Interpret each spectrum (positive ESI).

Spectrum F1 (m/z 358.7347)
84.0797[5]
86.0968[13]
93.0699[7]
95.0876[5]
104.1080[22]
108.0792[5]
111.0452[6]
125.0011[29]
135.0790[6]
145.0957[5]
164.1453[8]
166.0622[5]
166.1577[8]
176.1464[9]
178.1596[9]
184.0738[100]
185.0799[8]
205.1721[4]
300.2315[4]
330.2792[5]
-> By mass alone: 111.0452 C6H7O2+, 104.1080 C5H14NO+, 93.0699 C7H9+, 86.0968 C5H12N+. Commonly read as 104.1080 (choline), though other structures fit. Retention 297 s.

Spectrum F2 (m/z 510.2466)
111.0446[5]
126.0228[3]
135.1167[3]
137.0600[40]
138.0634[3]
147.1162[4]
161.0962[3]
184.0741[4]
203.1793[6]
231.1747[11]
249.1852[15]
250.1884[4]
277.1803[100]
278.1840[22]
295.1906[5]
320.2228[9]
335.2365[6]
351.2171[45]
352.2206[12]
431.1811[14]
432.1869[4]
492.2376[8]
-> Ranked ion formulas (unconfirmed): C24H36N3O9+ (score 0.13, explains 92%). Retention 282 s.

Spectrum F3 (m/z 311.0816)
92.0498[16] <C6H6N+ (piece *c1ccc(N)cc1)>
108.0447[40] <C6H6NO+>
109.0479[2]
127.0505[3]
141.0537[4]
154.0617[11] <C6H8N3O2+ (piece *Nc1cc(OC)nc(OC)n1)>
155.0690[7]
156.0117[35] <C6H6NO2S+ (piece *S(=O)(=O)c1ccc(N)cc1)>
156.0772[100] <C6H10N3O2+ (piece *Nc1cc(OC)nc(OC)n1)>
157.0149[2]
157.0491[2]
157.0800[7]
173.0586[9]
218.0235[9] <C6H8N3O4S+ (piece *S(=O)(=O)Nc1cc(OC)nc(OC)n1)>
230.0805[5]
245.1035[10] <C12H13N4O2+>
311.0811[14] <C12H15N4O4S+ (precursor)>
-> [M+H]+ of C12H14N4O4S, probably Sulfadimethoxine, COc1cc(NS(=O)(=O)c2ccc(N)cc2)nc(OC)n1. Likely class: Benzene and substituted derivatives. Retention 283 s.
Structure candidates for C12H14N4O4S [M+H]+, most likely first: Sulfadimethoxine, COc1cc(NS(=O)(=O)c2ccc(N)cc2)nc(OC)n1: 0.79 | sulphamoprine, COc1cc(OC)nc(NS(=O)(=O)c2ccc(N)cc2)n1: 0.09 | Sulfadoxine, COc1ncnc(NS(=O)(=O)c2ccc(N)cc2)c1OC: 0.05 | something else: 0.07

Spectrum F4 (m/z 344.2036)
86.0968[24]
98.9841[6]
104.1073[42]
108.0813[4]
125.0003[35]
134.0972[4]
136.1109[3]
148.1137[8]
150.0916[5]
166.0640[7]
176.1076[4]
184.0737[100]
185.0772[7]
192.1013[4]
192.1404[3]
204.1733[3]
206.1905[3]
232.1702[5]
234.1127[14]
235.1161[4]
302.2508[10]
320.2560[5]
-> By mass alone: 104.1073 C5H14NO+, 86.0968 C5H12N+. Commonly read as 104.1073 (choline), though other structures fit. Retention 289 s.

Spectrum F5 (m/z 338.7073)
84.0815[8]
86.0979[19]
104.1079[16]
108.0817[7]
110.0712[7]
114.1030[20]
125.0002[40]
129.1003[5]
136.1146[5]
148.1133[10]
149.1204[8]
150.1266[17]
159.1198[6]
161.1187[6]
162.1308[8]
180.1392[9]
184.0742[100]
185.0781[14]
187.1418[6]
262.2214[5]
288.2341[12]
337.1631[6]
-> By mass alone: 114.1030 C5H12N3+, 110.0712 C5H8N3+, 108.0817 C7H10N+, 104.1079 C5H14NO+, 84.0815 C5H10N+. Commonly read as 104.1079 (choline), though other structures fit. Retention 278 s.

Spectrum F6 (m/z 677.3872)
86.0974[39] <C5H12N+>
120.0812[71] <C8H10N+>
136.0766[49] <C8H10NO+>
159.0914[17] <C10H11N2+>
169.0985[22] <C8H13N2O2+>
171.1136[17] <C8H15N2O2+>
184.0752[19] <C10H8N4+•>
185.1664[54] <C10H21N2O+>
187.1105[20] <C11H13N3+•>
188.0699[52] <C9H8N4O+•>
205.0982[33] <C11H13N2O2+>
213.1602[39] <C11H21N2O2+>
229.1540[16]
235.1085[19] <C12H15N2O3+>
263.1012[18]
270.1821[100] <C13H24N3O3+>
271.1850[16]
295.1291[69] <C14H19N2O5+>
318.1809[19]
355.2713[44] <C18H35N4O3+>
383.2649[24]
677.3821[31] <C33H53N6O9+ (precursor)>
-> C33H53N6O9+; most likely C33H52N6O9 as [M+H]+. No structure assigned. Retention 263 s.

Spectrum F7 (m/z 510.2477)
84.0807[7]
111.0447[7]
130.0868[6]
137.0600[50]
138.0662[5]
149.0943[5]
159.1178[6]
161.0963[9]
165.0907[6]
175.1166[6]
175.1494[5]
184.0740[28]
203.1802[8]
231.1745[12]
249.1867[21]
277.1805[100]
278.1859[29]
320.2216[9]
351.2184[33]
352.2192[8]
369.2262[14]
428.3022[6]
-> Ranked ion formulas (unconfirmed): C27H37NNaO7+ (score 0.14, explains 90%). By mass alone: 159.1178 C12H15+, 130.0868 C6H12NO2+, 111.0447 C6H7O2+, 84.0807 C5H10N+. Retention 279 s.

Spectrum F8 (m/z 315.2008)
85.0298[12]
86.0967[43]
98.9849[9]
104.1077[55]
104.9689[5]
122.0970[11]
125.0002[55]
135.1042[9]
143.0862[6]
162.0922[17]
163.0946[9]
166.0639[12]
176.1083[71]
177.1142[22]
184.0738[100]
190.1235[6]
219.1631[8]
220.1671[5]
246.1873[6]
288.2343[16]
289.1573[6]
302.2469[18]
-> By mass alone: 104.1077 C5H14NO+, 86.0967 C5H12N+. Commonly read as 104.1077 (choline), though other structures fit. Retention 291 s.

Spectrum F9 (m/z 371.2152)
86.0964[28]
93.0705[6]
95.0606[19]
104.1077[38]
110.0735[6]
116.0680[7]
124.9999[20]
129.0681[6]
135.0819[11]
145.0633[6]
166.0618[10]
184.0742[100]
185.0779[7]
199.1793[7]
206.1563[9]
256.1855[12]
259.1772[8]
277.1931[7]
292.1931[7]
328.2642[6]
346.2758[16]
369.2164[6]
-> By mass alone: 104.1077 C5H14NO+, 95.0606 C5H7N2+, 93.0705 C7H9+, 86.0964 C5H12N+. Commonly read as 104.1077 (choline), though other structures fit. Retention 272 s.

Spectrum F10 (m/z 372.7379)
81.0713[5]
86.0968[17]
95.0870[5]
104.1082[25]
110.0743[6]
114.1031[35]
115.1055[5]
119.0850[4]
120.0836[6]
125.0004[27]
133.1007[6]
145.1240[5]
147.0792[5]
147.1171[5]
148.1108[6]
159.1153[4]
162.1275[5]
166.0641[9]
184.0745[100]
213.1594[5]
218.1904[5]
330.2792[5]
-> By mass alone: 147.1171 C11H15+, 104.1082 C5H14NO+, 86.0968 C5H12N+. Commonly read as 104.1082 (choline), though other structures fit. Retention 287 s.

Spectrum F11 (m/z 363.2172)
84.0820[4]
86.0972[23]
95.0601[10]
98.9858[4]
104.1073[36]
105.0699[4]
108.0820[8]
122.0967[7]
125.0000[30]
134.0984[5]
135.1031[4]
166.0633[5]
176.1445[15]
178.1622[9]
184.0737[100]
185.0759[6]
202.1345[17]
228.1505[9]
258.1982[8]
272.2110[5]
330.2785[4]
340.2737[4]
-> By mass alone: 122.0967 C8H12N+, 108.0820 C7H10N+, 104.1073 C5H14NO+, 95.0601 C5H7N2+, 86.0972 C5H12N+. Commonly read as 104.1073 (choline), though other structures fit. Retention 293 s.

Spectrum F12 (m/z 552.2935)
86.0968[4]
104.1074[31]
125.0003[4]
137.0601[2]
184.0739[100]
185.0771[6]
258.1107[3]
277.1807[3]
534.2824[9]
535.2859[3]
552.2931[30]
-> Ranked ion formulas (unconfirmed): C27H42N3O9+ (score 0.24, explains 85%). By mass alone: 104.1074 C5H14NO+. Commonly read as 104.1074 (choline), though other structures fit. Retention 284 s.

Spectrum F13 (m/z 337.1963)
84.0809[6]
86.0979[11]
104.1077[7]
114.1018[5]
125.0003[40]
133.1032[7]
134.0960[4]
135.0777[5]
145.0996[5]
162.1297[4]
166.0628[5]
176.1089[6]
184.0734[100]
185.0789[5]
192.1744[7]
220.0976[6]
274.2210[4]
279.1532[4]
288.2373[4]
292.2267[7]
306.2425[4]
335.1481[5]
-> By mass alone: 104.1077 C5H14NO+, 84.0809 C5H10N+. Retention 280 s.

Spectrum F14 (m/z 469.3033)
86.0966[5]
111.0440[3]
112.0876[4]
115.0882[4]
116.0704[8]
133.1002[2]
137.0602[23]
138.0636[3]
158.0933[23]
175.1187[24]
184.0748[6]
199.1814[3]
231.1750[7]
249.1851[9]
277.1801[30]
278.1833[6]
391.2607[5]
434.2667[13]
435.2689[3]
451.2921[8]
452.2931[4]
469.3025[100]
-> Ranked ion formulas (unconfirmed): C23H41N4O6+ (score 0.27, explains 90%). Precursor loses H2O to 451.2921, H2O + NH3 to 434.2667. By mass alone: 116.0704 C5H10NO2+, 86.0966 C5H12N+. Retention 271 s.

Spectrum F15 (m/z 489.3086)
86.0967[33] <C5H12N+>
116.0706[5] <C5H10NO2+>
120.0813[31] <C8H10N+>
130.0644[3]
156.0779[3]
159.0924[5] <C10H11N2+>
166.0860[4] <C9H12NO2+>
183.1484[5]
184.0754[4]
199.1815[34] <C11H23N2O+>
200.1836[5]
211.1456[3]
217.1378[6]
227.1755[11] <C12H23N2O2+>
229.1550[54] <C11H21N2O3+>
230.1566[7]
233.1647[12] <C14H21N2O+>
261.1611[4] <C15H21N2O2+>
263.1397[100] <C14H19N2O3+>
264.1419[19]
272.1765[4]
406.2621[3]
-> C26H41N4O5+; most likely C26H40N4O5 as [M+H]+. No structure assigned. Retention 261 s.

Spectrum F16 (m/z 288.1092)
79.0553[4] <C6H7+>
81.0703[6] <C6H9+>
88.0399[7] <C3H6NO2+>
91.0547[27] <C7H7+>
93.0705[22] <C7H9+>
95.0868[3]
97.0113[11] <C5H5S+>
99.0268[17] <C5H7S+>
105.0704[95] <C8H9+>
106.0743[8]
107.0859[12] <C8H11+>
110.0727[3]
111.0268[29] <C6H7S+>
113.0415[4]
119.0857[6] <C9H11+>
121.1015[23] <C9H13+>
125.0428[15] <C7H9S+>
131.0852[11] <C10H11+>
133.1015[100] <C10H13+>
134.1053[12]
167.0894[57] <C10H15S+>
168.0917[8]
-> Tentative composition C13H22NO2S2+. Retention 268 s.

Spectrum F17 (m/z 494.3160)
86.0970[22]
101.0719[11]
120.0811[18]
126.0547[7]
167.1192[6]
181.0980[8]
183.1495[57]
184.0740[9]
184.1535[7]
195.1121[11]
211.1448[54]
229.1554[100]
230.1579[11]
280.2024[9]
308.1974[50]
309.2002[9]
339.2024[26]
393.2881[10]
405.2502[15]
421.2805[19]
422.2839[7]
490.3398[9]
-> By mass alone: 167.1192 C9H15N2O+, 120.0811 C8H10N+, 101.0719 C4H9N2O+, 86.0970 C5H12N+. Commonly read as 120.0811 (phenylalanine immonium), though other structures fit. Retention 265 s.

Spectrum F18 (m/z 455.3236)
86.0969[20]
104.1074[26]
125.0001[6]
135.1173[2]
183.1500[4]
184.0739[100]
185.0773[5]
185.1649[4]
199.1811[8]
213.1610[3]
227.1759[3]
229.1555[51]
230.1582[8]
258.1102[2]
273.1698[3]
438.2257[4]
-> By mass alone: 104.1074 C5H14NO+, 86.0969 C5H12N+. Commonly read as 104.1074 (choline), though other structures fit. Retention 257 s.

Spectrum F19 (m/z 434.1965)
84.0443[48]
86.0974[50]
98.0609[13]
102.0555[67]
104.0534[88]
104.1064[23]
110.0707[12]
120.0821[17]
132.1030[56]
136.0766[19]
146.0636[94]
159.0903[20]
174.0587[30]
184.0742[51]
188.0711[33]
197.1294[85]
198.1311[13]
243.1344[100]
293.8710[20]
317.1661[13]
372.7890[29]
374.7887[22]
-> Ranked ion formulas (unconfirmed): C18H32N3O7S+ (score 0.18, explains 81%). By mass alone: 136.0766 C8H10NO+, 132.1030 C6H14NO2+, 102.0555 C4H8NO2+, 98.0609 C5H8NO+, 86.0974 C5H12N+, 84.0443 C4H6NO+. Commonly read as 136.0766 (tyrosine immonium), 84.0443 (glutamate or glutamine fragment), though other structures fit. Retention 262 s.

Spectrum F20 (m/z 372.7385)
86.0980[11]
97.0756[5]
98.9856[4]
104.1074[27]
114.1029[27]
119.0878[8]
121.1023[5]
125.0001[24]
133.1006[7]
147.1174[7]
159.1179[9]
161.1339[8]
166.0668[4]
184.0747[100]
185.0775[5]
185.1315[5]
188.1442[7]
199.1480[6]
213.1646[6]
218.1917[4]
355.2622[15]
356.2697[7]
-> By mass alone: 159.1179 C12H15+, 147.1174 C11H15+, 114.1029 C5H12N3+, 104.1074 C5H14NO+, 97.0756 C5H9N2+. Commonly read as 104.1074 (choline), though other structures fit. Retention 299 s.

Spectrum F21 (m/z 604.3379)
86.0970[77] <C5H12N+>
136.0764[26] <C8H10NO+>
185.0920[26] <C8H13N2O3+>
185.1655[92] <C10H21N2O+>
199.1806[29] <C11H23N2O+>
201.1236[34] <C9H17N2O3+>
213.0872[41] <C9H13N2O4+>
213.1608[100] <C11H21N2O2+>
215.1399[33] <C10H19N2O3+>
229.1199[32] <C10H17N2O4+>
229.1551[68] <C11H21N2O3+>
233.0964[50]
237.1237[27] <C12H17N2O3+>
243.1349[94] <C11H19N2O4+>
247.1086[89] <C13H15N2O3+>
261.0916[72]
265.1185[37] <C13H17N2O4+>
279.1347[31] <C14H19N2O4+>
360.1930[76] <C11H30N5O6S+>
378.1665[54] <C10H28N5O8S+>
378.2020[31]
392.1857[30] <C16H30N3O6S+>
-> C27H50N5O8S+; most likely C27H49N5O8S as [M+H]+. No structure assigned. Retention 254 s.

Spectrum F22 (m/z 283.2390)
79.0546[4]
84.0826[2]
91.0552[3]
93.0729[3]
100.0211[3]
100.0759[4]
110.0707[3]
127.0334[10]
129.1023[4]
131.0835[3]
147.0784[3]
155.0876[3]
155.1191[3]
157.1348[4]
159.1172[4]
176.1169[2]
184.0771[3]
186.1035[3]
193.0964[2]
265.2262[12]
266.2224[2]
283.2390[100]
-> By mass alone: 157.1348 C8H17N2O+, 155.1191 C8H15N2O+, 91.0552 C7H7+, 79.0546 C6H7+. Commonly read as 91.0552 (benzyl or tropylium), though other structures fit. Retention 274 s.

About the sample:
Organism or sample type: Kyphosus
Instrument: maXis
This injection: extract: 50% MeOH/H2O; method: polar C18, ESI positive, DDA, maXis HD; gut section: midgut 2; material: gut digesta
Dataset: Fishgut Samples from Kona June 2019
